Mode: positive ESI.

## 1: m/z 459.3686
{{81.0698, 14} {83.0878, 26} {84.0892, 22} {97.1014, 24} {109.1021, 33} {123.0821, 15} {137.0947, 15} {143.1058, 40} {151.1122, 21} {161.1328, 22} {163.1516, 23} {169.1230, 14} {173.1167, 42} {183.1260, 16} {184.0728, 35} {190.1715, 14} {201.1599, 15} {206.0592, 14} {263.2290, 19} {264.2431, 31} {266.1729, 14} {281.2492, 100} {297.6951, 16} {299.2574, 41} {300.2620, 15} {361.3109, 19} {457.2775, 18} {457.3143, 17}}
Ranked ion formulas (unconfirmed): C26H51O6+, score 0.58. If right, neutral C26H50O6, [M+H]+. If C26H51O6+: fragments: 361.3109 C24H41O2+, 299.2574 C18H35O3+, 281.2492 C18H33O2+, 173.1167 C9H17O3+, 169.1230 C10H17O2+, 161.1328 C12H17+, 151.1122 C10H15O+, 109.1021 C8H13+, 97.1014 C7H13+, 81.0698 C6H9+. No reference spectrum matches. It comes off at 9.1 min.

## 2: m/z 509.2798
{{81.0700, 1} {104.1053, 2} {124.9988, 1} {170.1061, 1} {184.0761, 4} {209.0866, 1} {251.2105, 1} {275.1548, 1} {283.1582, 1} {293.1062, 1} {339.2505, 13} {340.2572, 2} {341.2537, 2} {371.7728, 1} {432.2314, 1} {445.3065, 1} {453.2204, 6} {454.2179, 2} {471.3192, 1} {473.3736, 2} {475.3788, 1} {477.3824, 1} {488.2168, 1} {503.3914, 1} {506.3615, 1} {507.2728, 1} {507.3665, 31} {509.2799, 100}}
Ion formula probably C29H43NaO4P+. Another ion of the same compound would help confirm this. It comes off at 9.1 min.

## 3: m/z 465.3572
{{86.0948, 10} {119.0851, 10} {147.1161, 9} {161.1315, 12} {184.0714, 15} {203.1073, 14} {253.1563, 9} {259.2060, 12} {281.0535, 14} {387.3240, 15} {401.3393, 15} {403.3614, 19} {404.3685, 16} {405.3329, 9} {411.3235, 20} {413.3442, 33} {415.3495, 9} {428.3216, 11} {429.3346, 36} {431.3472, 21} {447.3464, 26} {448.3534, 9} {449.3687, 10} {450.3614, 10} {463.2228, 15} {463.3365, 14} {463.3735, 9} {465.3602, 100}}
Losses from the precursor: H2O to 447.3464, 2 H2O to 429.3346. By mass alone: 119.0851 C9H11+. No formula scored well. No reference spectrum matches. It comes off at 9.1 min.

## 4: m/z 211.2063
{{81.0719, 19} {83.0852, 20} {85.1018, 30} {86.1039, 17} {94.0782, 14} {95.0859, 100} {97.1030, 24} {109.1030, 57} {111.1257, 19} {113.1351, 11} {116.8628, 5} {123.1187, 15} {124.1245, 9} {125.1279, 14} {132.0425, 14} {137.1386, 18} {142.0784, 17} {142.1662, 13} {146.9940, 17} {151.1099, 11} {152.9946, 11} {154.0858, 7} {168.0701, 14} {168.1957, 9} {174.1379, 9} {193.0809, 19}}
Ion formula probably C14H27O+. Some main peaks are unassigned, so the spectrum may be mixed. It comes off at 9.0 min.

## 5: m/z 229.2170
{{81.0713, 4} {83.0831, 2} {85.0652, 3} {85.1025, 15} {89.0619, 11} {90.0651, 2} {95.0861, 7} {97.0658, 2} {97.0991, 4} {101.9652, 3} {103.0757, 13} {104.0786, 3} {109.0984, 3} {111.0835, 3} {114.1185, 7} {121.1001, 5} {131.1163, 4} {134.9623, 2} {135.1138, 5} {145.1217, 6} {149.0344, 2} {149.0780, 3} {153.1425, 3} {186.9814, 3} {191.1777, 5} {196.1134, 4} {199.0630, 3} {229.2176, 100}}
Composition C14H29O2+; not identified further. It comes off at 9.0 min.

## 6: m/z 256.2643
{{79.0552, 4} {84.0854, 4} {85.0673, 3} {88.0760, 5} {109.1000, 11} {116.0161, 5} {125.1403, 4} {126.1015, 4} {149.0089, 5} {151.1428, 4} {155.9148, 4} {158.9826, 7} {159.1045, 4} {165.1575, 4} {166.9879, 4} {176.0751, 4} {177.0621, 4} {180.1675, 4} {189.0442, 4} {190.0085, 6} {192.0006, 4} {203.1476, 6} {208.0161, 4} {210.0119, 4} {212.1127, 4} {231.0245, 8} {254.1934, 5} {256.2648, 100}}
Ion formula probably C16H34NO+. It comes off at 9.2 min.

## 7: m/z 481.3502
{{85.0670, 1} {115.1116, 1} [C7H15O+] {121.0950, 1} {127.1104, 1} {137.0950, 1} [C7H14NaO+] {153.1268, 1} [C10H17O+] {155.0111, 1} {161.1302, 1} {184.0716, 1} {185.0728, 1} {189.1344, 1} {228.1910, 1} {265.2521, 1} {299.2610, 1} {339.2509, 16} [C18H36NaO4+ (C8H14O2 lost)] {340.2572, 5} {349.2742, 2} [C20H38NaO3+ (C6H12O3 lost)] {405.3187, 2} {422.7565, 1} {423.3431, 1} [C24H48NaO4+ (C2H2O2 lost)] {424.3575, 1} {429.3458, 1} {445.3430, 1} {447.3498, 1} {465.3538, 2} {467.3622, 1} {479.3699, 6} {481.3512, 100} [precursor]}
Ion C26H50NaO6+, likely [M+Na]+ of C26H50O6; structure open. A better scan would help confirm this. Estimated probability 0.80. It comes off at 9.1 min.

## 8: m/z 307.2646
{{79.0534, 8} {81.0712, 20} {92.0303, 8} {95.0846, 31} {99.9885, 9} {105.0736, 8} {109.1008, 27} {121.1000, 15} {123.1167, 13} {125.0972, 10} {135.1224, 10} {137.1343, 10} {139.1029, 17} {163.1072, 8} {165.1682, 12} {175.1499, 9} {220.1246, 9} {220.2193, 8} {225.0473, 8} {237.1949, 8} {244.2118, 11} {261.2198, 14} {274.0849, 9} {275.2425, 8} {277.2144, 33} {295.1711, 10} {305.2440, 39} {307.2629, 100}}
Composition C20H35O2+; not identified further. It comes off at 9.2 min.

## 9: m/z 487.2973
{{109.1021, 2} {135.1162, 1} {163.0784, 2} {176.1530, 2} {183.0792, 2} {184.0732, 5} {263.0005, 2} {263.0473, 69} [C13H12O4P+] {263.2437, 3} {264.0514, 9} {281.2520, 5} {299.2559, 5} {300.2592, 2} {319.1116, 61} [C17H20O4P+ (C12H24 lost)] {320.1131, 18} {321.1163, 4} {322.2830, 1} {375.1729, 100} [C21H28O4P+ (C8H16 lost)] {376.1747, 19} {377.1793, 3} {393.1872, 3} {401.1670, 1} {431.2353, 56} [C25H36O4P+ (C4H8 lost)] {432.2370, 16} {469.3471, 2} {485.1118, 4} {485.3163, 3} {487.2992, 61} [precursor]}
Tentatively CC(C)(C)c1cc2c(c(C(C)(C)C)c1)OP(=O)(O)Oc1c(cc(C(C)(C)C)cc1C(C)(C)C)C2 (C29H43O4P, [M+H]+). Class: Organic phosphoric acids and derivatives. Estimated probability 0.55. It comes off at 9.1 min.
Candidates for C29H43O4P [M+H]+, with the chance of each: CC(C)(C)c1cc2c(c(C(C)(C)C)c1)OP(=O)(O)Oc1c(cc(C(C)(C)C)cc1C(C)(C)C)C2 (0.55) | COP1(=O)Oc2c(cc(C(C)(C)C)cc2C(C)(C)C)-c2cc(C(C)(C)C)cc(C(C)(C)C)c2O1 (0.03) | CC(C)(C)c1cc(C(C)(C)C)c2cc1Cc1cc(c(C(C)(C)C)cc1C(C)(C)C)OP(=O)(O)O2 (0.03) | something else (0.39)

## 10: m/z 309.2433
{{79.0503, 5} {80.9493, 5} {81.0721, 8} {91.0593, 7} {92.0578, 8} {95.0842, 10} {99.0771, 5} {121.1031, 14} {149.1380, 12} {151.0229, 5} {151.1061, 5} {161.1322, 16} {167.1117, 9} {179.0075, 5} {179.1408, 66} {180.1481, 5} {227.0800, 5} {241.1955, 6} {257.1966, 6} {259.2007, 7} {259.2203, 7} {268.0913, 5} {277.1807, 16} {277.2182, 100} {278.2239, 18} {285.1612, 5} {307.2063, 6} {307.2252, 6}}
Ion C19H33O3+, likely [M+H]+ of C19H32O3; structure open. It comes off at 9.1 min.

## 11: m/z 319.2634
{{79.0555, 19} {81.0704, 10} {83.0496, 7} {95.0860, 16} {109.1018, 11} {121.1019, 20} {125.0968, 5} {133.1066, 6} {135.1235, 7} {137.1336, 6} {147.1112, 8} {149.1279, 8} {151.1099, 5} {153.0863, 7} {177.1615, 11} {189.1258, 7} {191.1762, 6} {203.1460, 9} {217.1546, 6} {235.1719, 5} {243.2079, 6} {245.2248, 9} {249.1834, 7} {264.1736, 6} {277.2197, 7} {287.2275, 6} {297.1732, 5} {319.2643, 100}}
Composition C21H35O2+; not identified further. It comes off at 9.2 min.

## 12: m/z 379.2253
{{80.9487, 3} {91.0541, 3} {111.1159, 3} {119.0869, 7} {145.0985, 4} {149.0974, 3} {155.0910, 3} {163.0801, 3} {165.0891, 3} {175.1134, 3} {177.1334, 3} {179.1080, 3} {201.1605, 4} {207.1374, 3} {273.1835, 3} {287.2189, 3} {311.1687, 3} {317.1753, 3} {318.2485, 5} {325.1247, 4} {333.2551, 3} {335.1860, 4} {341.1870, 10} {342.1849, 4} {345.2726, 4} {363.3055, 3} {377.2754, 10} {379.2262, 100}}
By mass alone: 149.0974 C10H13O+, 91.0541 C7H7+. Possible markers: 91.0541 (benzyl or tropylium). No formula scored well. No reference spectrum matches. It comes off at 9.0 min.

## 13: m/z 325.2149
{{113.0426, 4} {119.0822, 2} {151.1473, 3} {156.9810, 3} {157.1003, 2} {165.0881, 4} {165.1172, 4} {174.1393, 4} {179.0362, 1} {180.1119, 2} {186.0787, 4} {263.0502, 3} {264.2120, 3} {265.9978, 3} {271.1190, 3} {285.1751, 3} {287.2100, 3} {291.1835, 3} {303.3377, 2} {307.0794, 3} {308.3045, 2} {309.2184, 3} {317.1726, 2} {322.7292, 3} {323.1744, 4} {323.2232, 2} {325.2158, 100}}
Composition C20H30NaO2+; not identified further. Another ion of the same compound would help confirm this. It comes off at 9.0 min.

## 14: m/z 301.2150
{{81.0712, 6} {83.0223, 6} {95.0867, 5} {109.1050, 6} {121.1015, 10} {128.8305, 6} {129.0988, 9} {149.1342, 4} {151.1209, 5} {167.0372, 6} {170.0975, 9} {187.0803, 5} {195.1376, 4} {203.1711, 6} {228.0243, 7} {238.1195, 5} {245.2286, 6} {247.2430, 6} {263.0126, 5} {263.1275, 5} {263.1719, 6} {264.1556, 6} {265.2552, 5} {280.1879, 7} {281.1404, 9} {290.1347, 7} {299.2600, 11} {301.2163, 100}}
Composition C18H30NaO2+; not identified further. Another ion of the same compound would help confirm this. It comes off at 9.1 min.

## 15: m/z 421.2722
{{80.9752, 3} {81.0700, 4} {82.0726, 3} {85.1008, 6} [C6H13+] {95.0854, 15} [C7H11+] {96.0899, 3} {97.1010, 6} [C7H13+] {98.9840, 12} [H4O4P+] {109.1037, 4} {111.1180, 4} [C8H15+] {137.1340, 4} {139.1177, 3} {153.1644, 4} [C11H21+] {155.0114, 100} [C3H8O5P+] {156.0116, 6} {184.0741, 5} {191.1788, 3} {262.2539, 3} {265.2500, 6} {267.2727, 16} {268.2708, 3} {320.2708, 3} {343.1895, 3} {404.3298, 3} {407.3571, 3} {419.2630, 3} {419.3155, 5} {421.2667, 16}}
Ion formula probably C21H42O6P+. Estimated probability 0.70. It comes off at 9.2 min.

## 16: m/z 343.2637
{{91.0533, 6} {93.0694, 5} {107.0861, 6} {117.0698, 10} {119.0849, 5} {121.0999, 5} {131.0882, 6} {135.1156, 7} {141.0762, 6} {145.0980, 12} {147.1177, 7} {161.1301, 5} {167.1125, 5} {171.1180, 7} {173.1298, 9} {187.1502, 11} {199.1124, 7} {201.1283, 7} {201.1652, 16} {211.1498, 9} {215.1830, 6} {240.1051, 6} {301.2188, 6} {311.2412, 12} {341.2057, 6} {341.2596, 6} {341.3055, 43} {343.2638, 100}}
Ion formula probably C23H35O2+. It comes off at 9.2 min.

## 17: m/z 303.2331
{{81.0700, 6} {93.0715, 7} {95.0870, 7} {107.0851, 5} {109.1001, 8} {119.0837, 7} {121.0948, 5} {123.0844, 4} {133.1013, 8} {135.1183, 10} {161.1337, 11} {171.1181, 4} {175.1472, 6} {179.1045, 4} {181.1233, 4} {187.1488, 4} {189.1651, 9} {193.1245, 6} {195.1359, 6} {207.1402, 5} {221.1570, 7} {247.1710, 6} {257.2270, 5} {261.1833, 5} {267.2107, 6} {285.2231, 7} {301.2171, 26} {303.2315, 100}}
Composition C20H31O2+; not identified further. A better scan would help confirm this. It comes off at 9.0 min.

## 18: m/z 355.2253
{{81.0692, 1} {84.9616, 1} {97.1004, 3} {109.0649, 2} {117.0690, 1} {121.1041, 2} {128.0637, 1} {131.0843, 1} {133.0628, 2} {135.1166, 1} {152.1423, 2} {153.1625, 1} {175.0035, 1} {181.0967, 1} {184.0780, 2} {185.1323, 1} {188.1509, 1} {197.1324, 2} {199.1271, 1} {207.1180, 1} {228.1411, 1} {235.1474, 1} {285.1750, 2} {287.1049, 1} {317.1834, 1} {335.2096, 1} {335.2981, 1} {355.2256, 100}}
Ion formula probably C21H32NaO3+. It comes off at 9.1 min.

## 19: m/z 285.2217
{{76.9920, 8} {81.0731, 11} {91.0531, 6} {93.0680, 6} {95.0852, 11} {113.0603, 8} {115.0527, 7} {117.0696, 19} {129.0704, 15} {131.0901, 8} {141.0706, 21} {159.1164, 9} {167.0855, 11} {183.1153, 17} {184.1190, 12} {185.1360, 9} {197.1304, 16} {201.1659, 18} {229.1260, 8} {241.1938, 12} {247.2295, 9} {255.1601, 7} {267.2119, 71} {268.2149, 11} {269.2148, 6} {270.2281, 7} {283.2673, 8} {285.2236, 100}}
Composition C20H29O+; not identified further. It comes off at 9.0 min.

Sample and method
Sample origin: Homo sapiens
Mass spectrometer: maXis 4G
Study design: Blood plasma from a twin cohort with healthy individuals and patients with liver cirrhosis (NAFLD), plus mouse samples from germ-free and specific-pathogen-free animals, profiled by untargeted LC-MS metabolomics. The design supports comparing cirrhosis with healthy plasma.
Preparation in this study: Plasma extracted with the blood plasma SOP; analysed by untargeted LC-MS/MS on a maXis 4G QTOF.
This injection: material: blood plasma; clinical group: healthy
Dataset: Nobel twin study blood plasma
Repository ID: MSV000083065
